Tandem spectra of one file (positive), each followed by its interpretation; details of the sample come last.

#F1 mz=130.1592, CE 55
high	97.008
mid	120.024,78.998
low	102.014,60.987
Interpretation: Ion formula probably C8H20N+. Some main peaks are unassigned, so the spectrum may be mixed. The spectrum may be mixed. RT = 19.5 min

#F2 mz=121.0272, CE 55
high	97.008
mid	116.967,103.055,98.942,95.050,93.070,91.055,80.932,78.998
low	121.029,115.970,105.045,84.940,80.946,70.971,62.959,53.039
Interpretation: No confident match or formula. The spectrum may be mixed. RT = 19.5 min

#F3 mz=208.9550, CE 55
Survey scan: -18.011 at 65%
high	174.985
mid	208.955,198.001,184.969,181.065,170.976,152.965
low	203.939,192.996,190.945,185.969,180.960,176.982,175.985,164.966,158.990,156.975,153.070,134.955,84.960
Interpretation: Likely inorganic or metal-containing ion. RT = 19.5 min

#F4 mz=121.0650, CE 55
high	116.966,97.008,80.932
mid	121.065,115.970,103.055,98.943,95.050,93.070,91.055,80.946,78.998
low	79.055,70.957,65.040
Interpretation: Composition C8H9O+; not identified further. Some main peaks are unassigned, so the spectrum may be mixed. The spectrum may be mixed. RT = 19.5 min

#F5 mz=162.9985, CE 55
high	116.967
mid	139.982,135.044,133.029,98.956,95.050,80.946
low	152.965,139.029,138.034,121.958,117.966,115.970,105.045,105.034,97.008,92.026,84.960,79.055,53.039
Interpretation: Not annotated. The spectrum may be mixed. RT = 19.5 min

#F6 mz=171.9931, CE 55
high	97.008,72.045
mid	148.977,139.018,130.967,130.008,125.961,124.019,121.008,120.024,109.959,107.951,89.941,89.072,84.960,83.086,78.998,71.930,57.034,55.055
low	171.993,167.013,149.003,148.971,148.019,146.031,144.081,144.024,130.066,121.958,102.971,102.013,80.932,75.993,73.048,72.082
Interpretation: No confident match or formula. The spectrum may be mixed. RT = 19.5 min

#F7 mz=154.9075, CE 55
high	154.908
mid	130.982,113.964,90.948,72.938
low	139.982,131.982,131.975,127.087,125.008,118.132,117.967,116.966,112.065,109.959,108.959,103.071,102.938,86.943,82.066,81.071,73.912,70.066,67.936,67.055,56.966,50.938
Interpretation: Likely inorganic or metal-containing ion. The spectrum may be mixed. RT = 19.5 min

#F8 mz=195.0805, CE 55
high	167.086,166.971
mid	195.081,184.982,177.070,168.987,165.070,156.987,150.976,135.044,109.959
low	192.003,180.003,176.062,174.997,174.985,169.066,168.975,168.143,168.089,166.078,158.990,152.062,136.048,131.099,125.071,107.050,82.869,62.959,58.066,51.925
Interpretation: Composition C14H11O+; not identified further. Some main peaks are unassigned, so the spectrum may be mixed. The spectrum may be mixed. RT = 19.5 min

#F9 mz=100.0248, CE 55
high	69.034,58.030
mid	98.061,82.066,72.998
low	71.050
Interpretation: No confident match or formula. The spectrum may be mixed. RT = 19.5 min

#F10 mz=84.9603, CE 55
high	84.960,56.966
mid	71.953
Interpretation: Likely inorganic or metal-containing ion. A better scan would help confirm this. RT = 19.5 min

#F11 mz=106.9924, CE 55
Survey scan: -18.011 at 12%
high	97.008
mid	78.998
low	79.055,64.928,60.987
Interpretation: Likely aluminium adduct ion: AlCH4O4+. RT = 19.5 min

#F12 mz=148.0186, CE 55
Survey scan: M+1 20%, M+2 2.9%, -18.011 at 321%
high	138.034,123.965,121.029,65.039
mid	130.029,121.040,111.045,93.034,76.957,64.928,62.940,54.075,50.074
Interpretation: No confident match or formula. RT = 19.5 min

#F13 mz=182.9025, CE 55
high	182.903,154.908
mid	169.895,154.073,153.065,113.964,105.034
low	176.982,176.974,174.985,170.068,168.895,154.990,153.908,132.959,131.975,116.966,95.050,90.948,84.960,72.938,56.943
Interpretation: Likely inorganic or metal-containing ion. RT = 19.5 min

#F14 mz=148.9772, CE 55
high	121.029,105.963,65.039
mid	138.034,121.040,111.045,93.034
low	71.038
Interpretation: Unknown. The spectrum may be mixed. RT = 19.5 min

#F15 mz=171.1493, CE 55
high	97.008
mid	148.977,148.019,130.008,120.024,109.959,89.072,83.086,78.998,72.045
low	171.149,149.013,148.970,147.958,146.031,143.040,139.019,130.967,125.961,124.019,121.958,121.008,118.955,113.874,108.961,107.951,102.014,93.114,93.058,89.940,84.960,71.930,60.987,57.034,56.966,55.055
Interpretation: Likely formula C9H18N2O ([M+H]+, ion C9H19N2O+). Some main peaks are unassigned, so the spectrum may be mixed. The spectrum may be mixed. RT = 19.5 min

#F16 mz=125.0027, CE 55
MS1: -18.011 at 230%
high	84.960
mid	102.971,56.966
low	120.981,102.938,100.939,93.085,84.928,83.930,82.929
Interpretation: Likely inorganic or metal-containing ion. RT = 19.5 min

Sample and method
Sample origin: Bacteroides thetaiotaomicron
Instrument: Thermo Q-Exactive HF
Treatment: 13C-labelled inulin tracer
Time: 24 h
Material: microbial cells
Method: Fmoc-derivatization-LC-HRMS
Strain: ATCC 29148
Data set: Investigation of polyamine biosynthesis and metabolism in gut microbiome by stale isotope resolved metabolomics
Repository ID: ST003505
